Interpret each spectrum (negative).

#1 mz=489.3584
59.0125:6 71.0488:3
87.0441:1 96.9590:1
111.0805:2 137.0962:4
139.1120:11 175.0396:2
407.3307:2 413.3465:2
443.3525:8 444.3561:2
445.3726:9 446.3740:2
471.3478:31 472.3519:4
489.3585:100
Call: The ion is C30H49O5-. Collision energy 27.5.

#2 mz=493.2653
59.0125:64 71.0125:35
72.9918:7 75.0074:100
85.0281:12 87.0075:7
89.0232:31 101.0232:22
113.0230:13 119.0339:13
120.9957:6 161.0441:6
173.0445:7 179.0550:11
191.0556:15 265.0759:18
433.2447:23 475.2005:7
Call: Tentative composition C23H41O11-. This spectrum alone may not be enough to confirm it. Collision energy 27.5.

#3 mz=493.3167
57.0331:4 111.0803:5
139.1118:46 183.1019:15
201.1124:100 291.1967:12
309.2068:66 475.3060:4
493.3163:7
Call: Ion C28H45O7-, likely [M-H]- of C28H46O7; structure open. Collision energy 27.5.

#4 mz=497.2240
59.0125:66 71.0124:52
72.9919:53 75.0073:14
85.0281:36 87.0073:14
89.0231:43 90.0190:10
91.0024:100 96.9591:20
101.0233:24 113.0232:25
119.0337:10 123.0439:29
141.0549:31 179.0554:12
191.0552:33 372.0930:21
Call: The ion is C21H37O13-. Collision energy 27.5.

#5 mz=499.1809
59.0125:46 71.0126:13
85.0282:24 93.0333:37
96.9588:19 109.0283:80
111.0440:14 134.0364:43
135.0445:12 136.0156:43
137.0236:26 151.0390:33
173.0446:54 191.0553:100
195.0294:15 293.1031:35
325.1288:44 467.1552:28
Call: Mass differences fit CH4O to 467.1552. Collision energy 27.5.

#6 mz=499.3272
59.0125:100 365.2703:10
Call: Tentative composition C27H47O8-. Collision energy 27.5.

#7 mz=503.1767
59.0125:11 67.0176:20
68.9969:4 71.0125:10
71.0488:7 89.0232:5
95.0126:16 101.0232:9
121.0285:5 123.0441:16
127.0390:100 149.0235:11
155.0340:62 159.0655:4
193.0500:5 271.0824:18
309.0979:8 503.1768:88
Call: Ion C22H31O13-, likely [M-H]- of C22H32O13; structure open. Collision energy 27.5.

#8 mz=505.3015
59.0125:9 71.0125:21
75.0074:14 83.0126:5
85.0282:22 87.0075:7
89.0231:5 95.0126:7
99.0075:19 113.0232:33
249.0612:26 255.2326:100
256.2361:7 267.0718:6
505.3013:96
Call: Tentative composition C25H45O10-. This spectrum alone may not be enough to confirm it. Collision energy 27.5.

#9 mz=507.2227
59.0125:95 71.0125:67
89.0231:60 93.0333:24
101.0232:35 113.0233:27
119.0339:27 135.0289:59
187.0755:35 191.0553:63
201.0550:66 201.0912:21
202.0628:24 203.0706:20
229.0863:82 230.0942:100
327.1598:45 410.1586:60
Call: Mass differences fit C6H12O6 to 327.1598. Collision energy 27.5.

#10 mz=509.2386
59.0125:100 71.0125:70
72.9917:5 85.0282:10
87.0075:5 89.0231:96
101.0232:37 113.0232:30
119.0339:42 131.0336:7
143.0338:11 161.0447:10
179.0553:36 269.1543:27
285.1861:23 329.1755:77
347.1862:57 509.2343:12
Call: Ion C26H37O10-, likely [M-H]- of C26H38O10; structure open. Collision energy 27.5.

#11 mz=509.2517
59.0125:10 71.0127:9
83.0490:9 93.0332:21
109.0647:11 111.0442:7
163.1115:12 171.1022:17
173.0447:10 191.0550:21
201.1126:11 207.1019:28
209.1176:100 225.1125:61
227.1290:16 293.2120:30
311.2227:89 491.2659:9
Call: No annotation. Collision energy 27.5.

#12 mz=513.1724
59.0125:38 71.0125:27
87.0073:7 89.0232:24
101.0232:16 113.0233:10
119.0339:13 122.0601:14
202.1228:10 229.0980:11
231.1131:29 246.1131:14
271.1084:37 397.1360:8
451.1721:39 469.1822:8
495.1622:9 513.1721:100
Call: Mass differences fit H2O to 495.1622. Collision energy 27.5.

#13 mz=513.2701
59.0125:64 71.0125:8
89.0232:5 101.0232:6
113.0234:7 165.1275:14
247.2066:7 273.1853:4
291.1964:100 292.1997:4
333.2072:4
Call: Tentative composition C26H41O10-. This spectrum alone may not be enough to confirm it. Collision energy 27.5.
Assigned peaks: m/z 333.2072 C20H29O4-; m/z 291.1964 C18H27O3-; m/z 247.2066 C17H27O-
Ranked candidates for C24H38O8 [M+CH3COO]-: CC(C=CC1(O)C(C)=CC(=O)CC1(C)C)=CCCC(C)OC1OC(CO)C(O)C(O)C1O, p=0.15; not listed, p=0.85

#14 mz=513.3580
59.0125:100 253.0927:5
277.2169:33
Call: Ion C32H49O5-, likely [M-H]- of C32H50O5; structure open. Collision energy 27.5.

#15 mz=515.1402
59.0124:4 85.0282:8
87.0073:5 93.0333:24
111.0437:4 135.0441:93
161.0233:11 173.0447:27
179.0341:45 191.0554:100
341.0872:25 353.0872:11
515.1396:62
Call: Tentative composition C22H27O14-. This spectrum alone may not be enough to confirm it. Collision energy 27.5.

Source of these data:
Organism listed for the study: Hydrangea macrophylla
Instrument: Q Exactive
Data set: Reference metabolome of Hydrangea macrophylla, several tissues, redundant spectra removed
